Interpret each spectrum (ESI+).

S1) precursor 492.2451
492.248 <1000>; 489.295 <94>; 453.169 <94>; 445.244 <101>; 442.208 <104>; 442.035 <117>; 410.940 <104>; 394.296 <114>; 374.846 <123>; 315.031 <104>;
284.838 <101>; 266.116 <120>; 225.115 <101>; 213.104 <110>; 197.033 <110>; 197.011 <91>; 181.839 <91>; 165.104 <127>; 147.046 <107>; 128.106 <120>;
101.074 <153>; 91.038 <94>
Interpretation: Tentative composition C23H34N5O7+. A better scan would help confirm this. tR 2.8 min.

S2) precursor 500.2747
500.275 <1000> (precursor); 498.264 <71>; 481.284 <58>; 480.191 <75>; 470.077 <46>; 455.009 <48>; 426.189 <50> (C24H28NO6+ (C3H10N2 lost)); 416.915 <50>; 339.126 <44> (C20H19O5+); 335.032 <41>;
325.228 <93> (C21H29N2O+); 324.230 <222>; 236.128 <142> (C13H18NO3+); 234.114 <40> (C13H16NO3+); 229.154 <62> (C11H21N2O3+); 211.025 <41> (C9H7O6+); 210.829 <52>; 177.055 <502> (C10H9O3+); 146.028 <39>; 145.030 <206> (C9H5O2+);
137.059 <67> (C8H9O2+); 85.963 <64>
Interpretation: Likely formula C27H37N3O6 ([M+H]+, ion C27H38N3O6+). tR 2.8 min.
Chance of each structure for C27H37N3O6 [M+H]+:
0.11 COc1cc(C=CC(=O)NCCCCNCCCNC(=O)CCc2ccc(O)c(OC)c2)ccc1O (in silico)
0.10 COc1cc(C=CC(=O)NCCCCNCCCNC(O)C=Cc2ccc(O)c(OC)c2)ccc1O
0.04 COc1cc(C=CC(=O)NCCCNCCCCNC(=O)CCc2ccc(O)c(OC)c2)ccc1O (in silico)
0.75 something else

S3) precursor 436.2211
436.224 <754> (precursor); 419.206 <98>; 396.234 <153>; 348.126 <186> (C21H18NO4+ (C4H12N2 lost)); 321.191 <98>; 292.206 <757> (C21H26N+); 291.070 <169>; 290.084 <115> (C18H12NO3+); 275.171 <216>; 263.073 <139> (C17H11O3+);
211.153 <90>; 204.102 <754> (C12H14NO2+); 195.115 <101>; 157.091 <90>; 156.076 <268> (C6H10N3O2+); 147.044 <1000> (C9H7O2+); 146.040 <120>; 119.051 <188> (C8H7O+); 117.037 <123>; 110.073 <126>;
87.104 <90>; 86.096 <205> (C5H12N+)
Interpretation: Composition C25H30N3O4+; not identified further. A better scan would help confirm this. tR 2.9 min.

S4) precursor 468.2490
468.250 <1000> (precursor); 381.001 <102>; 380.074 <92>; 343.115 <97>; 339.215 <128>; 323.218 <188>; 322.211 <461> (C17H28N3O3+); 318.182 <113>; 305.177 <136>; 292.204 <604>;
276.181 <144> (C13H26NO5+); 275.170 <144>; 234.109 <94> (C8H16N3O5+); 233.145 <94>; 221.126 <89>; 219.133 <99> (C9H19N2O4+); 204.100 <246>; 178.056 <139>; 177.058 <833>; 149.061 <105> (C9H9O2+);
147.044 <393> (C9H7O2+); 145.027 <89>
Interpretation: [M+H]+ of C26H33N3O5; a weak lead is COc1cc(C=CC(=O)NCCCCNCCCNC(=O)C=Cc2ccc(O)cc2)ccc1O or something close to it. tR 2.9 min.
Chance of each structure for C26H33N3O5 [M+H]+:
0.36 COc1cc(C=CC(=O)NCCCCNCCCNC(=O)C=Cc2ccc(O)cc2)ccc1O
0.11 COc1cc(C=CC(=O)N(CCCCN)CCCNC(=O)C=Cc2ccc(O)cc2)ccc1O
0.09 COc1cc(C=CC(=O)NCCCNCCCCNC(=O)C=Cc2ccc(O)cc2)ccc1O
0.08 COc1cc(C=CC(=O)NCCCN(CCCCN)C(=O)C=Cc2ccc(O)cc2)ccc1O
0.07 COc1cc(C=CC(=O)NCCCCN(CCCN)C(=O)C=Cc2ccc(O)cc2)ccc1O
0.29 something else

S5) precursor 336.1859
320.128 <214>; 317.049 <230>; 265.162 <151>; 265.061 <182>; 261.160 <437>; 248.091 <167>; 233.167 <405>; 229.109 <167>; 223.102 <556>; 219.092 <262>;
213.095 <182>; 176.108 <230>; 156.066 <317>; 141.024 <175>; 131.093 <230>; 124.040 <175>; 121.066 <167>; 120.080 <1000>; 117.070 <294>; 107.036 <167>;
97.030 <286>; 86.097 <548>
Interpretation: Fragments with one fitting formula: 86.097 C5H12N+. tR 2.9 min.

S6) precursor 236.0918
236.091 <212> (precursor); 234.107 <31>; 228.093 <43>; 223.916 <33>; 216.854 <26>; 213.909 <56>; 213.064 <41>; 191.082 <34>; 191.050 <26>; 191.014 <31>;
190.052 <187>; 190.024 <28>; 186.052 <30>; 175.107 <28>; 164.047 <26>; 163.059 <153>; 162.055 <1000> (C9H8NO2+ (C3H6O2 lost)); 141.010 <37>; 122.099 <28>; 101.063 <47>;
97.030 <71> (C5H5O2+); 83.083 <30>
Interpretation: Likely formula C12H13NO4 ([M+H]+, ion C12H14NO4+). A better scan would help confirm this. tR 2.9 min.

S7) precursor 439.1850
439.188 <1000> (precursor); 423.165 <114>; 422.156 <179> (C24H24NO6+ (NH3 lost)); 422.055 <53>; 393.814 <54>; 389.723 <50>; 324.093 <61>; 323.098 <154>; 298.105 <74> (C17H16NO4+); 296.101 <84>;
277.089 <51>; 265.086 <110> (C17H13O3+); 256.063 <123> (C14H10NO4+); 235.076 <53> (C16H11O2+); 229.151 <97>; 229.083 <54> (C9H13N2O5+); 204.099 <70>; 201.054 <121> (C12H9O3+); 190.122 <50> (C12H16NO+); 152.076 <50>;
137.060 <131> (C8H9O2+); 86.096 <61> (C5H12N+)
Interpretation: Tentative composition C24H27N2O6+. A better scan would help confirm this. tR 3.0 min.

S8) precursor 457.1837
457.183 <107> (precursor); 388.393 <63>; 381.021 <85>; 356.180 <67>; 346.103 <74>; 333.102 <72>; 332.100 <1000> (C13H18NO9+); 314.091 <121>; 286.090 <81> (C12H16NO7+); 272.080 <105>;
270.102 <92>; 243.951 <65>; 231.166 <63>; 203.108 <96> (C13H15O2+); 196.894 <58>; 190.057 <58>; 169.134 <105> (C9H17N2O+); 169.007 <60>; 164.069 <157>; 159.010 <76>;
121.106 <58>; 115.049 <69> (C4H7N2O2+)
Interpretation: Tentative composition C20H29N2O10+. This spectrum alone may not be enough to confirm it. tR 3.0 min.

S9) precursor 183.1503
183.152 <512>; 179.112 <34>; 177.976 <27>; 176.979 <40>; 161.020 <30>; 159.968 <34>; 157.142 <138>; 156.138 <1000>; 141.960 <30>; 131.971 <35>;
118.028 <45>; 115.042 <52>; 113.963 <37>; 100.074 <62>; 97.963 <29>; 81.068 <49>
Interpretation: Neutral losses: HCN to 156.138. Formula candidates: C10H19N2O+, score 0.14. tR 3.0 min.

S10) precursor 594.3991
592.314 <78>; 591.326 <143>; 578.399 <176>; 577.393 <789>; 577.336 <45>; 576.389 <1000> (C33H54NO7+ (H2O lost)); 560.383 <40>; 463.120 <54>; 419.238 <41>; 368.910 <36>;
355.704 <36>; 280.084 <43> (C13H14NO6+); 273.218 <51>; 255.211 <37>; 219.067 <34>; 215.140 <49>; 207.104 <41>; 186.120 <34>; 124.117 <34>; 112.077 <75> (C6H10NO+);
95.078 <37>; 86.095 <40>
Interpretation: Tentative composition C33H56NO8+. Likely class: Steroids and steroid derivatives. tR 3.0 min.

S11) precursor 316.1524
296.060 <49>; 295.043 <39>; 285.175 <38>; 269.051 <39>; 253.026 <49>; 238.087 <42> (C15H12NO2+ (C3H10O2 lost)); 236.149 <44>; 234.067 <38>; 212.923 <49>; 210.091 <36>;
195.095 <80>; 186.954 <49>; 159.012 <38>; 150.063 <182>; 149.060 <1000> (C9H9O2+); 149.034 <50>; 146.072 <68>; 138.091 <253> (C8H12NO+); 137.058 <66> (C8H9O2+); 121.064 <325> (C8H9O+);
105.032 <55> (C7H5O+); 86.081 <60>
Interpretation: Tentative composition C18H22NO4+. tR 3.1 min.

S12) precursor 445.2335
445.236 <1000> (precursor); 275.191 <11>; 268.176 <102>; 268.145 <12>; 267.171 <488> (C14H23N2O3+); 252.154 <40>; 251.151 <68>; 251.121 <11>; 250.145 <530> (C14H20NO3+); 249.160 <42> (C14H21N2O2+);
207.125 <13>; 179.070 <106> (C10H11O3+); 138.132 <11>; 138.063 <24>; 137.059 <458> (C8H9O2+); 122.038 <33>
Interpretation: [M+H]+ of C24H32N2O6; best candidate, uncertain: JBIR-94, COc1cc(CCC(=O)NCCCCNC(=O)CCc2ccc(O)c(OC)c2)ccc1O. Likely class: Phenols. tR 3.1 min.
Chance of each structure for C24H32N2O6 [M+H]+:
0.66 JBIR-94, COc1cc(CCC(=O)NCCCCNC(=O)CCc2ccc(O)c(OC)c2)ccc1O
0.34 something else

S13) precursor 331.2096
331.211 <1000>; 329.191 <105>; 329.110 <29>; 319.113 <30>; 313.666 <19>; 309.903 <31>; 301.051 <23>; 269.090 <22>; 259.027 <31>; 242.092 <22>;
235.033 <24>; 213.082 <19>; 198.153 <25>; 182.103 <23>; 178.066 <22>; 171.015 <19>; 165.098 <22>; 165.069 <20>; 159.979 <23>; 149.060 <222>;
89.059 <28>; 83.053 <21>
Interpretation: Fragments with one fitting formula: 89.059 C4H9O2+. tR 3.2 min.

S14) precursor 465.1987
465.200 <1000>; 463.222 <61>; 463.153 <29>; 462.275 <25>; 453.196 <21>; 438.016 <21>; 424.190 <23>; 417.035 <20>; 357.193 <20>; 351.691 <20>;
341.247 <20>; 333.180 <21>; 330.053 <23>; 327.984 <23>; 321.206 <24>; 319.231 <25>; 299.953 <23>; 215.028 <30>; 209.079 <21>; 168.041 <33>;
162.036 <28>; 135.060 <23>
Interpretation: Tentative composition C24H30N2NaO6+. Another ion of the same compound would help confirm this. tR 3.2 min.

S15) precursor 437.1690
437.171 <1000> (precursor); 423.229 <39>; 421.146 <134>; 420.147 <208> (C24H22NO6+ (NH3 lost)); 406.651 <32>; 391.168 <43> (C23H23N2O4+ (CH2O2 lost)); 379.100 <118>; 378.100 <472> (C21H16NO6+ (C3H9N lost)); 366.098 <77> (C20H16NO6+ (C4H9N lost)); 350.070 <73> (C19H12NO6+ (C5H13N lost));
348.048 <33>; 346.072 <41>; 334.989 <32>; 321.082 <47>; 318.049 <73>; 306.057 <55>; 303.938 <44>; 283.165 <36>; 246.917 <35>; 180.101 <32> (C10H14NO2+);
175.065 <31>; 113.071 <31> (C5H9N2O+)
Interpretation: Tentative composition C24H25N2O6+. A better scan would help confirm this. tR 3.2 min.

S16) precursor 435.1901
435.191 <1000> (precursor); 396.997 <76>; 367.205 <79> (C22H27N2O3+ (CHNaO2 lost)); 349.362 <64>; 339.038 <69>; 334.172 <71>; 317.158 <64>; 292.154 <76>; 292.028 <71>; 290.941 <69>;
284.819 <96>; 239.099 <103> (C9H16N2NaO4+); 226.084 <79>; 221.040 <101>; 215.138 <84>; 212.149 <67>; 209.082 <301> (C11H13O4+); 207.093 <84> (C14H11N2+); 203.051 <71>; 164.060 <67>;
146.061 <64> (C9H8NO+); 86.098 <84>
Interpretation: Tentative composition C23H28N2NaO5+. Another ion of the same compound would help confirm this. tR 3.3 min.

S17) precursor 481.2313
481.228 <1000> (precursor); 479.184 <118>; 460.488 <73>; 426.258 <60>; 422.245 <73>; 420.081 <60>; 401.423 <70>; 392.193 <65>; 387.765 <75>; 348.212 <68>;
334.204 <68> (C19H28NO4+); 293.041 <65> (C15H10NaO5+); 288.059 <60>; 286.167 <88> (C14H24NO5+); 259.123 <78>; 210.053 <55>; 195.023 <80>; 188.175 <58>; 173.047 <90>; 159.970 <58>;
152.060 <88>; 98.063 <55>
Interpretation: Tentative composition C25H34N2NaO6+. Another ion of the same compound would help confirm this. tR 3.3 min.

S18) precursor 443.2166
443.217 <345> (precursor); 425.734 <91>; 423.030 <100>; 381.280 <109>; 301.128 <85>; 293.154 <203> (C20H21O2+); 268.168 <258> (C18H22NO+); 267.171 <433> (C14H23N2O3+); 250.144 <179> (C14H20NO3+); 234.119 <91>;
220.026 <91> (C10H6NO5+); 218.135 <112>; 205.136 <100> (C12H17N2O+); 179.070 <91> (C10H11O3+); 178.059 <155>; 177.054 <1000> (C10H9O3+); 151.097 <106> (C6H15O4+); 146.037 <94>; 145.031 <182>; 140.078 <103>;
122.035 <94>; 96.974 <139>
Interpretation: Tentative composition C24H31N2O6+. A better scan would help confirm this. tR 3.3 min.

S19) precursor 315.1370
315.134 <104> (precursor); 303.191 <47>; 297.127 <118>; 287.146 <50>; 287.061 <50>; 286.162 <61>; 269.125 <118>; 269.069 <50>; 266.011 <64>; 260.074 <52>;
255.117 <109>; 227.953 <54>; 217.161 <50>; 211.095 <56> (C11H15O4+); 203.081 <83> (C11H11N2O2+); 179.057 <49>; 174.882 <52>; 149.060 <1000> (C9H9O2+); 148.950 <52>; 132.045 <59> (C8H6NO+);
113.070 <57> (C5H9N2O+); 105.032 <101> (C7H5O+)
Interpretation: Likely formula C17H18N2O4 ([M+H]+, ion C17H19N2O4+). A better scan would help confirm this. tR 3.4 min.

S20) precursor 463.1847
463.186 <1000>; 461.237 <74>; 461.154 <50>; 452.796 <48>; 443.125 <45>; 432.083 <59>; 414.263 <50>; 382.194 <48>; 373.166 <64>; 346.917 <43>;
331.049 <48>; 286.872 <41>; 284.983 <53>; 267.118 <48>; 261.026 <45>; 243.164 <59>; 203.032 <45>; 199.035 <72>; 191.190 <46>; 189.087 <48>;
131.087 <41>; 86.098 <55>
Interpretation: Tentative composition C24H28N2NaO6+. A better scan would help confirm this. tR 3.4 min.

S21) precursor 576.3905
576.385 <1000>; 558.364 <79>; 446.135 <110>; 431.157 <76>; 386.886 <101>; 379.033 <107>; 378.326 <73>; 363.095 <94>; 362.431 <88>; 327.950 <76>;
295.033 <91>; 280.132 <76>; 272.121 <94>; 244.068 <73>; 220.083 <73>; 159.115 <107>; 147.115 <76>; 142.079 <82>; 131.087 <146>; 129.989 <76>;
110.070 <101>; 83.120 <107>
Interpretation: Tentative composition C33H54NO7+. A better scan would help confirm this. tR 3.4 min.

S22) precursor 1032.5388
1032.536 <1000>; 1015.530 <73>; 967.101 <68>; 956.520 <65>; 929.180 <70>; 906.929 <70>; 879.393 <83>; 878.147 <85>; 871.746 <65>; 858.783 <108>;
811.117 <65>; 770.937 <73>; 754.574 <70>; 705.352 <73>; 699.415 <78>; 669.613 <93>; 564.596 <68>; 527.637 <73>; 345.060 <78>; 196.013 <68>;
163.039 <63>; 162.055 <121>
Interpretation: Tentative composition C50H82NO21+. A better scan would help confirm this. tR 3.4 min.

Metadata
Species: Homo sapiens
Mass spectrometer: impact
Extract: ethanol-water (9:1)
Time: day 12
Clinical group: healthy
Material: feces
Method: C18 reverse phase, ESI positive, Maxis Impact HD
Data set: Malawi Legume Study
